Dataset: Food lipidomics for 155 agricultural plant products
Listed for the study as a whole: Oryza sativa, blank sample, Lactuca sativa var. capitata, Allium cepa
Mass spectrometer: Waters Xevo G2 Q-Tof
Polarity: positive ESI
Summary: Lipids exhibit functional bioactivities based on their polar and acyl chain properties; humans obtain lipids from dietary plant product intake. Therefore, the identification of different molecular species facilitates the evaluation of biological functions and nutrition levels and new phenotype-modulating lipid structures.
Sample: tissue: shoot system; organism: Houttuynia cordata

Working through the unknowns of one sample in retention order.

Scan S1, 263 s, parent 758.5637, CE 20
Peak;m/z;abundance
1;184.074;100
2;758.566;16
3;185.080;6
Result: Ion C42H81NO8P+, likely [M+H]+ of C42H80NO8P; structure open. Class: Glycerophospholipids. A better scan would help confirm this. Estimated probability 0.86.

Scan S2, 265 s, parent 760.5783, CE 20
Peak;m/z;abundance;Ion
1;184.074;100;
2;760.580;18;precursor
3;185.080;6;C9H13O4+
Result: Likely the lipid PC 34:1 (C42H82NO8P, [M+H]+). Estimated probability 0.87.

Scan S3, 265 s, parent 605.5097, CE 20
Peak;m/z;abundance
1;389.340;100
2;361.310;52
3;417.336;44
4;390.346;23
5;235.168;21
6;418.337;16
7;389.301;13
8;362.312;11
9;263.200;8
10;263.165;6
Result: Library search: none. Tentative formulas, best first: C33H69N2O7+ 0.13.

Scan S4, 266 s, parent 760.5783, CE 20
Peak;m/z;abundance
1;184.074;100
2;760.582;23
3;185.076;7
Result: Ion C42H83NO8P+, likely [M+H]+ of C42H82NO8P; structure open. Class: Glycerophospholipids. A better scan would help confirm this. Estimated probability 0.85.

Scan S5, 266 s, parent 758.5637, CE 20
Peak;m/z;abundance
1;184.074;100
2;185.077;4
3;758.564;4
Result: Likely the lipid PC 34:2 (C42H80NO8P, [M+H]+). A better scan would help confirm this. Estimated probability 0.86.

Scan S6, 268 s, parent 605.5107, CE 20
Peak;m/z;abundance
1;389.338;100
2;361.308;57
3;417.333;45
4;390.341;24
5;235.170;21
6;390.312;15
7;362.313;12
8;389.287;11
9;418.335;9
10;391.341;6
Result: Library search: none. Tentative formulas, best first: C33H69N2O7+ 0.09.

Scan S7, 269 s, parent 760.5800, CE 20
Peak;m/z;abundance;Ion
1;184.073;100;C5H15NO4P+
2;760.580;23;precursor
3;185.077;6;
Result: Ion C42H83NO8P+, likely [M+H]+ of C42H82NO8P; structure open. Class: Glycerophospholipids. Estimated probability 0.88.

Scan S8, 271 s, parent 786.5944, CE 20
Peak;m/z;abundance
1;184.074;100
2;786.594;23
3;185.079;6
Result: Best ion formula, uncertain: C44H85NO8P+. Class: Glycerophospholipids. Estimated probability 0.88.

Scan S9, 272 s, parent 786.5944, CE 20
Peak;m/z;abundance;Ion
1;184.073;100;C5H15NO4P+
2;786.595;23;precursor
3;185.078;7;
Result: Ion formula C44H85NO8P+; adduct and structure open. Class: Glycerophospholipids. A better scan would help confirm this. Estimated probability 0.94.

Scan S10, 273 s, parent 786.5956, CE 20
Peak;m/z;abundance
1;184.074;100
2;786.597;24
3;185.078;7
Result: Ion formula C44H85NO8P+; adduct and structure open. Class: Glycerophospholipids. A better scan would help confirm this. Estimated probability 0.95.

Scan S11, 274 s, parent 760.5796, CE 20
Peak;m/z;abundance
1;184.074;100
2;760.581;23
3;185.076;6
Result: Ion C42H83NO8P+, likely [M+H]+ of C42H82NO8P; structure open. Class: Glycerophospholipids. Estimated probability 0.81.

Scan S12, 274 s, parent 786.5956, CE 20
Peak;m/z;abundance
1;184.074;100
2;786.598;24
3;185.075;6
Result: Best ion formula, uncertain: C44H85NO8P+. Class: Glycerophospholipids. Estimated probability 0.86.

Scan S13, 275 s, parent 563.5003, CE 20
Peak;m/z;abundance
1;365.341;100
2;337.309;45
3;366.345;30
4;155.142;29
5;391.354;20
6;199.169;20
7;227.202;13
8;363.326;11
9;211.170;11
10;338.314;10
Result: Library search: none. Tentative formulas, best first: C36H67O4+ 0.75. If C36H67O4+: assigned ions: 391.354 C26H47O2+, 365.341 C24H45O2+, 363.326 C24H43O2+, 337.309 C22H41O2+, 227.202 C14H27O2+, 211.170 C13H23O2+, 199.169 C12H23O2+, 155.142 C10H19O+.

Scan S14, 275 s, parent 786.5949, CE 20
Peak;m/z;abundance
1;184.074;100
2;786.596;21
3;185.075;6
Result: Best ion formula, uncertain: C44H85NO8P+. Estimated probability 0.81.

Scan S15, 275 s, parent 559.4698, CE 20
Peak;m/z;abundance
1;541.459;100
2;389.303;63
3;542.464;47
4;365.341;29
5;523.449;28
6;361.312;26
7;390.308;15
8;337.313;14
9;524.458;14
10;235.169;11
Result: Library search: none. Formula: undetermined. Mass differences fit H2O to 541.459, 2 H2O to 523.449.

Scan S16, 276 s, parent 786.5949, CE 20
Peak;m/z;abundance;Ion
1;184.073;100;C5H15NO4P+
2;786.597;23;precursor
3;185.076;7;
Result: Best ion formula, uncertain: C44H85NO8P+. Estimated probability 0.81.

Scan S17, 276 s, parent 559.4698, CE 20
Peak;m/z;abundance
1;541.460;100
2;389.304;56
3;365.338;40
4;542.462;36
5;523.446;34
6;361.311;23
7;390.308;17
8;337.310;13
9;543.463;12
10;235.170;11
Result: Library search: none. Formula: undetermined. Mass differences fit H2O to 541.460, 2 H2O to 523.446.

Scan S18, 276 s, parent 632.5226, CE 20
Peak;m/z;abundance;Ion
1;337.278;100;
2;235.170;82;C15H23O2+
3;335.244;68;
4;335.259;58;C21H35O3+
5;337.262;41;
6;167.066;33;
7;107.083;33;
8;597.484;30;C39H65O4+ loss of H2O + NH3
9;328.973;29;
10;361.317;23;
Result: Best ion formula, uncertain: C39H70NO5+. Class: Glycerolipids. Estimated probability 0.74.

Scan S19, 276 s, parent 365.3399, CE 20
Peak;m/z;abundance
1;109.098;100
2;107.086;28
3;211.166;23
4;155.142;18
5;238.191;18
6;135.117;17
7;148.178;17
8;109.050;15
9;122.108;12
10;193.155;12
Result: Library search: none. Formula: undetermined. Low-mass fragments fit 107.086 C8H11+.

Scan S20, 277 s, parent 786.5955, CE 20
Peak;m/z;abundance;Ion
1;184.073;100;C5H15NO4P+
2;786.595;24;precursor
3;185.076;7;
Result: Ion formula C44H85NO8P+; adduct and structure open. Class: Glycerophospholipids. A better scan would help confirm this. Estimated probability 0.98.

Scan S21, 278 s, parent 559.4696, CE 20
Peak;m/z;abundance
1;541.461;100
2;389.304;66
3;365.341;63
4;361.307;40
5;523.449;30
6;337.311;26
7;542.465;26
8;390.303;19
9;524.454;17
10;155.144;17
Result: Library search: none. Formula: undetermined. Mass differences fit H2O to 541.461, 2 H2O to 523.449.

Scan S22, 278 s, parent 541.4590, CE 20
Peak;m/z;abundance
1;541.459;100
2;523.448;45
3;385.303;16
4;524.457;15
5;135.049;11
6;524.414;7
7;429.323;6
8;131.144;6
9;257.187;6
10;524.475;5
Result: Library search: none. Tentative formulas, best first: C31H61N2O5+ 0.40. Mass differences fit H2O to 523.448. Low-mass fragments fit 131.144 C8H19O+.

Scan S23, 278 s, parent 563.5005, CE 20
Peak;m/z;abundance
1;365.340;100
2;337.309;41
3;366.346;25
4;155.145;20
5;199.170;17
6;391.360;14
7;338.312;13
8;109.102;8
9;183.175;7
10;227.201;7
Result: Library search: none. Tentative formulas, best first: C36H67O4+ 0.71. If C36H67O4+: assigned ions: 391.360 C26H47O2+, 365.340 C24H45O2+, 337.309 C22H41O2+, 227.201 C14H27O2+, 199.170 C12H23O2+, 183.175 C12H23O+, 155.145 C10H19O+, 109.102 C8H13+.

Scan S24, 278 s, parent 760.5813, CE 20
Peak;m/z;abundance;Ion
1;184.073;100;C5H15NO4P+
2;760.574;19;
3;185.078;6;
Result: Ion C42H83NO8P+, likely [M+H]+ of C42H82NO8P; structure open. Class: Glycerophospholipids. Estimated probability 0.88.

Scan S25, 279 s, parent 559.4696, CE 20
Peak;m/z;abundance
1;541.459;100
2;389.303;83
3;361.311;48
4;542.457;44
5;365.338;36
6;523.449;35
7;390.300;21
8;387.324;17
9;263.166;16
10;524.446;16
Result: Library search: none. Formula: undetermined. Mass differences fit H2O to 541.459, 2 H2O to 523.449.

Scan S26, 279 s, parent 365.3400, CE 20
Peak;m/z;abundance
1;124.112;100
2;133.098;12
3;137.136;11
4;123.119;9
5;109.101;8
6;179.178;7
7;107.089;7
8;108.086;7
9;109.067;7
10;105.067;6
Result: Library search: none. Formula: undetermined. Low-mass fragments fit 123.119 C9H15+.

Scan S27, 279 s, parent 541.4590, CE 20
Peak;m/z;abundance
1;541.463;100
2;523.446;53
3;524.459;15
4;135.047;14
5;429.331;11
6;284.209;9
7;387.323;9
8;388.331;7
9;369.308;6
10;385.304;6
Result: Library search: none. Tentative formulas, best first: C31H61N2O5+ 0.47. Mass differences fit H2O to 523.446.

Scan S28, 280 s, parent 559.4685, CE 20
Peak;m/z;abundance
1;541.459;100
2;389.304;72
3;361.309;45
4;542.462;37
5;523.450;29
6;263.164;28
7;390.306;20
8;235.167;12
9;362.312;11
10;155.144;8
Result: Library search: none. Tentative formulas, best first: C31H63N2O6+ 0.55; C34H64NaO4+ 0.12. If right, neutral C31H62N2O6, [M+H]+. If C31H63N2O6+: fragment formulas: 541.459 C31H61N2O5+, 523.450 C31H59N2O4+, 389.304 C20H41N2O5+, 361.309 C19H41N2O4+, 263.164 C16H23O3+, 155.144 C10H19O+. Mass differences fit H2O to 541.459, 2 H2O to 523.450.

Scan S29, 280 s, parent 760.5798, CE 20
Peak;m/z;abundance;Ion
1;184.073;100;C5H15NO4P+
2;760.577;19;precursor
3;185.077;7;
Result: Likely the lipid PC 34:1 (C42H82NO8P, [M+H]+). A better scan would help confirm this. Estimated probability 0.84.

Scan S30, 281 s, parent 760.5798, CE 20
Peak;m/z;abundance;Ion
1;184.073;100;C5H15NO4P+
2;760.582;25;precursor
3;185.076;6;
Result: Likely the lipid PC 34:1 (C42H82NO8P, [M+H]+). Estimated probability 0.87.

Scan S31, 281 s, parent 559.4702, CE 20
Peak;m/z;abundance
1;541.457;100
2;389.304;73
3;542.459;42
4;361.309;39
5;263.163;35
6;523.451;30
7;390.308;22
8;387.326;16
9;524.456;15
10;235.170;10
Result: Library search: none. Tentative formulas, best first: C31H63N2O6+ 0.22. Mass differences fit H2O to 541.457, 2 H2O to 523.451.

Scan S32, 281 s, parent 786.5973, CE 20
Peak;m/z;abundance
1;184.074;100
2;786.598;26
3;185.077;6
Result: Best ion formula, uncertain: C44H85NO8P+. Class: Glycerophospholipids. Estimated probability 0.86.

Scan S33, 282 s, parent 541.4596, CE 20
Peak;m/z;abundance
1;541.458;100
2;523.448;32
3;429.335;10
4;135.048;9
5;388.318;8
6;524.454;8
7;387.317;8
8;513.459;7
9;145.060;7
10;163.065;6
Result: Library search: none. Tentative formulas, best first: C31H61N2O5+ 0.41. Mass differences fit H2O to 523.448.

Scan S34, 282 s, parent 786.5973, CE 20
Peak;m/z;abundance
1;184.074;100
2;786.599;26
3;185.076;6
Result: Ion formula C44H85NO8P+; adduct and structure open. Class: Glycerophospholipids. A better scan would help confirm this. Estimated probability 0.98.
